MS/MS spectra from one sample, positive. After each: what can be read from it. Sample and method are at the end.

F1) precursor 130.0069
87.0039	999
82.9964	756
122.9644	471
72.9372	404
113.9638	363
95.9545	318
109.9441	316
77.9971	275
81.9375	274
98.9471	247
Likely iron adduct ion: FeC4H10O+. Confidence 0.97. Retention time: 6.3 min.

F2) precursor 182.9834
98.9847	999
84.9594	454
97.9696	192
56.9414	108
Likely inorganic or metal-containing ion. Confidence 0.80. Retention time: 6.5 min.

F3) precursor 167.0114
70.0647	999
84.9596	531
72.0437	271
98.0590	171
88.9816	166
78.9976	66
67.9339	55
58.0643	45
Likely inorganic or metal-containing ion. A better scan would help confirm this. Confidence 0.78. Retention time: 7.2 min.

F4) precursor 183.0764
98.9841	999	H4O4P+ (loss of C6H12)
84.9598	643
97.9686	324
56.9420	87
113.9633	68
127.0164	46	C2H8O4P+ (loss of C4H8)
100.9305	45
[M+H]+ of C6H15O4P; best candidate, uncertain: Triethyl phosphate, CCOP(=O)(OCC)OCC. The call may need more than this one scan. Confidence 0.52. Retention time: 7.6 min.
Structure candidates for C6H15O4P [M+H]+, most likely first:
  0.52 Triethyl phosphate, CCOP(=O)(OCC)OCC
  0.48 not listed

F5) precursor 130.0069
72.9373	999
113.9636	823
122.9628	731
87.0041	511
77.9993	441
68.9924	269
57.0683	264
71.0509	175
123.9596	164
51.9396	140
Likely iron adduct ion: FeC4H10O+. Confidence 0.97. Retention time: 6.8 min.

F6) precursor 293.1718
293.1754	999	C17H25O4+ (precursor)
57.0698	567	C4H9+
181.0493	507	C9H9O4+ (loss of C8H16)
209.1177	390	C12H17O3+ (loss of C5H8O)
237.1125	284	C13H17O4+ (loss of C4H8)
111.0451	208	C6H7O2+ (loss of C11H18O2)
153.0556	121	C8H9O3+ (loss of C9H16O)
210.1211	95
219.0999	83
135.0430	80
Ion formula C17H25O4+; adduct and structure open. A better scan would help confirm this. Confidence 0.94. Retention time: 6.5 min.

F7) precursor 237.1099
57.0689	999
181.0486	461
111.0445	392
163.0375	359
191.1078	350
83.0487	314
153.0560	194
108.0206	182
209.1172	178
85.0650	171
Ion formula C13H17O4+; adduct and structure open. Retention time: 7.7 min.

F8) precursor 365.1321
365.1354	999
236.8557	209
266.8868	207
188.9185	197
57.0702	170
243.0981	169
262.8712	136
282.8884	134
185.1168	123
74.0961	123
Low-mass fragments fit 74.0961 C4H12N+, 57.0702 C4H9+. Retention time: 6.7 min.

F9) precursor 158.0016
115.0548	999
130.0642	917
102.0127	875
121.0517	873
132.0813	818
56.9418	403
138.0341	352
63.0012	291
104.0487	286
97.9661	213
No confident match or formula. Retention time: 6.4 min.

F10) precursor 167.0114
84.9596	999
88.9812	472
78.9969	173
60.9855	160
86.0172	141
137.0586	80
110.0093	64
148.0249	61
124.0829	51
Likely inorganic or metal-containing ion. Confidence 0.80. Retention time: 6.3 min.

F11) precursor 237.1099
111.0443	999	C6H7O2+ (loss of C7H10O2)
57.0698	728	C4H9+ (loss of C9H8O4)
181.0487	705	C9H9O4+ (loss of C4H8)
153.0548	559	C8H9O3+ (loss of C5H8O)
195.1012	524	C11H15O3+ (loss of C2H2O)
83.0487	515	C5H7O+ (loss of C8H10O3)
149.0954	264	C10H13O+ (loss of C3H4O3)
81.0700	247	C6H9+ (loss of C7H8O4)
137.0222	244
107.0492	193	C7H7O+ (loss of C6H10O3)
Ion formula C13H17O4+; adduct and structure open. A better scan would help confirm this. Confidence 0.96. Retention time: 6.2 min.
Structure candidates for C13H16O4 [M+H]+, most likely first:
  0.13 COc1cc2c(cc1OC)C(=O)CC(C)(C)O2
  0.87 not listed

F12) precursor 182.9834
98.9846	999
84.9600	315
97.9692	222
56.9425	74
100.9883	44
Likely inorganic or metal-containing ion. Confidence 0.80. Retention time: 7.1 min.

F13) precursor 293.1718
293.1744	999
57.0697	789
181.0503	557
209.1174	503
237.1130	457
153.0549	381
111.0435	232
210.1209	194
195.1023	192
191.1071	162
Losses from the precursor: C4H8 to 237.1130. Ranked ion formulas (unconfirmed): C17H25O4+ (68% of fragment height). Top candidate: [M+H]+ of C17H24O4. Under C17H25O4+: fragment formulas: 237.1130 C13H17O4+, 209.1174 C12H17O3+, 195.1023 C11H15O3+, 191.1071 C12H15O2+, 181.0503 C9H9O4+, 153.0549 C8H9O3+, 111.0435 C6H7O2+, 57.0697 C4H9+. Retention time: 5.9 min.

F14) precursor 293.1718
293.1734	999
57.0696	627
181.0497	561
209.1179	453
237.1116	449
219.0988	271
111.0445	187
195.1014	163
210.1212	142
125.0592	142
Losses from the precursor: C4H8 to 237.1116. Low-mass fragments fit 111.0445 C6H7O2+, 57.0696 C4H9+. Retention time: 7.8 min.

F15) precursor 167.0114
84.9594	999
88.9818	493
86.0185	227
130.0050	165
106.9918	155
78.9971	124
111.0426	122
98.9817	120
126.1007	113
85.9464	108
Likely inorganic or metal-containing ion. Confidence 0.80. Retention time: 6.7 min.

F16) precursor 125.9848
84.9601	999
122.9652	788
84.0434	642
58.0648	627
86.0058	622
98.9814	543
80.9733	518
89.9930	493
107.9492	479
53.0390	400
Unknown. Retention time: 5.8 min.

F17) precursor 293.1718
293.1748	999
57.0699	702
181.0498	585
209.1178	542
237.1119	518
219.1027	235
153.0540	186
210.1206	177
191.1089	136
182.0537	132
Losses from the precursor: C4H8 to 237.1119. Ranked ion formulas (unconfirmed): C17H25O4+ (66% of fragment height). Top candidate: [M+H]+ of C17H24O4. Under C17H25O4+: fragments: 237.1119 C13H17O4+, 219.1027 C13H15O3+, 209.1178 C12H17O3+, 181.0498 C9H9O4+, 153.0540 C8H9O3+, 57.0699 C4H9+. Retention time: 7.0 min.

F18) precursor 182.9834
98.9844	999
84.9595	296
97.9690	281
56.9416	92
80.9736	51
Likely inorganic or metal-containing ion. Confidence 0.80. Retention time: 7.5 min.

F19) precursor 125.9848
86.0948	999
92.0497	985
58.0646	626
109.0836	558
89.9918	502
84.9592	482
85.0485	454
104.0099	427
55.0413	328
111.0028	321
No confident match or formula. Retention time: 7.2 min.

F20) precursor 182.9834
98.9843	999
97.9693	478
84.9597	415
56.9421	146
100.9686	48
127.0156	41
Likely inorganic or metal-containing ion. Confidence 0.80. Retention time: 6.1 min.

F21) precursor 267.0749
203.0797	999	C9H12N2NaO2+ (loss of CH4OS)
176.0563	797	C7H9N2NaO2+•
267.0778	259	C10H16N2NaO3S+ (precursor)
83.0846	205
110.0200	160
71.0485	144	C4H7O+ (loss of C6H9N2NaO2S)
81.0329	140	C5H5O+ (loss of C5H11N2NaO2S)
82.0719	125
136.9043	112
175.0516	100	C4H12N2NaO2S+ (loss of C6H4O)
Best ion formula, uncertain: C10H16N2NaO3S+. Confidence 0.60. Retention time: 7.0 min.
Structure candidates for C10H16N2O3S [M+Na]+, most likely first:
  0.15 Cyclo(L-Pro-OMet), C[S+]([O-])CCC1NC(=O)C2CCCN2C1=O
  0.85 not listed

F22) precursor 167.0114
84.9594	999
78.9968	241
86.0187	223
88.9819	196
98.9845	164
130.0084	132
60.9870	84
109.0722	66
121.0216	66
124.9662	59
Likely inorganic or metal-containing ion. Confidence 0.80. Retention time: 7.5 min.

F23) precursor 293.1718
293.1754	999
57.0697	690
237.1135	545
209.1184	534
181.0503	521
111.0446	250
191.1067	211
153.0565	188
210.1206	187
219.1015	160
Ranked ion formulas (unconfirmed): C17H25O4+ (69% of fragment height). Top candidate: [M+H]+ of C17H24O4. Under C17H25O4+: assigned ions: 237.1135 C13H17O4+, 219.1015 C13H15O3+, 209.1184 C12H17O3+, 191.1067 C12H15O2+, 181.0503 C9H9O4+, 111.0446 C6H7O2+, 57.0697 C4H9+. Retention time: 7.4 min.

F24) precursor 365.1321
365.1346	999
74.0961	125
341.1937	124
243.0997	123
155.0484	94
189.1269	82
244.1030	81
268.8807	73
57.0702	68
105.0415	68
Low-mass fragments fit 74.0961 C4H12N+, 57.0702 C4H9+. Retention time: 7.7 min.

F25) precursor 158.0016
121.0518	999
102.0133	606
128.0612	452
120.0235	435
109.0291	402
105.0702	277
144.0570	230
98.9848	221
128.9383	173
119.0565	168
Low-mass fragments fit 109.0291 C6H5O2+. Retention time: 7.7 min.

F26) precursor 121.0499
121.0509	999	C5H5N4+ (precursor)
94.0397	306	C4H4N3+ (loss of HCN)
67.0285	193	C3H3N2+ (loss of C2H2N2)
56.9648	128
95.0437	64
66.0411	36
67.0535	26
77.0378	19
54.0346	16	C3H4N+ (loss of C2HN3)
52.0169	15
[M+H]+ of C5H4N4; best candidate, uncertain: Purine, c1ncc2nc[nH]c2n1. Confidence 0.69. Retention time: 5.9 min.
Structure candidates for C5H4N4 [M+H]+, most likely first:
  0.69 Purine, c1ncc2nc[nH]c2n1
  0.03 2,4,7,8-tetrazabicyclo[4.2.1]nona-1(8),2,4,6(9)-tetraene, C1=NC=Nc2cc1[nH]n2
  0.28 not listed

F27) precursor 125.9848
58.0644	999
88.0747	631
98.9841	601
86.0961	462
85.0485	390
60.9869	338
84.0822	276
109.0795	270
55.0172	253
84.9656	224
Not annotated. Retention time: 6.2 min.

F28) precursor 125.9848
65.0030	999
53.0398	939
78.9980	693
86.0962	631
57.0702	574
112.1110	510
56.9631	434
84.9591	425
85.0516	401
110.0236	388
No confident match or formula. Retention time: 6.8 min.

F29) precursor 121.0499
121.0511	999	C5H5N4+ (precursor)
94.0395	310	C4H4N3+ (loss of HCN)
56.9636	126
67.0286	102	C3H3N2+ (loss of C2H2N2)
77.0380	34
53.0366	25
88.0230	22
107.0742	18
[M+H]+ of C5H4N4; best candidate, uncertain: Purine, c1ncc2nc[nH]c2n1. Confidence 0.69. Retention time: 6.8 min.
Structure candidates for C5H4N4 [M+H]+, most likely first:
  0.69 Purine, c1ncc2nc[nH]c2n1
  0.03 2,4,7,8-tetrazabicyclo[4.2.1]nona-1(8),2,4,6(9)-tetraene, C1=NC=Nc2cc1[nH]n2
  0.28 not listed

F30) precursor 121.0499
121.0511	999	C5H5N4+ (precursor)
94.0405	307	C4H4N3+ (loss of HCN)
56.9639	87
67.0285	87	C3H3N2+ (loss of C2H2N2)
70.0122	15
96.0395	15
69.0448	14
66.0328	13
79.0289	12	C4H3N2+ (loss of CH2N2)
[M+H]+ of C5H4N4; best candidate, uncertain: Purine, c1ncc2nc[nH]c2n1. Confidence 0.69. Retention time: 7.4 min.
Structure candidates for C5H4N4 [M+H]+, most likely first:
  0.69 Purine, c1ncc2nc[nH]c2n1
  0.03 2,4,7,8-tetrazabicyclo[4.2.1]nona-1(8),2,4,6(9)-tetraene, C1=NC=Nc2cc1[nH]n2
  0.28 not listed

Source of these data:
Species: Streptomyces sp.
Preparation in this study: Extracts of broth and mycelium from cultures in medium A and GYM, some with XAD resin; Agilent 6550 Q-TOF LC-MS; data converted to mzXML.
This injection: strain: CBMAI 2043; material: culture broth
Study: Endophytic Streptomyces sp. CBMAI 2043
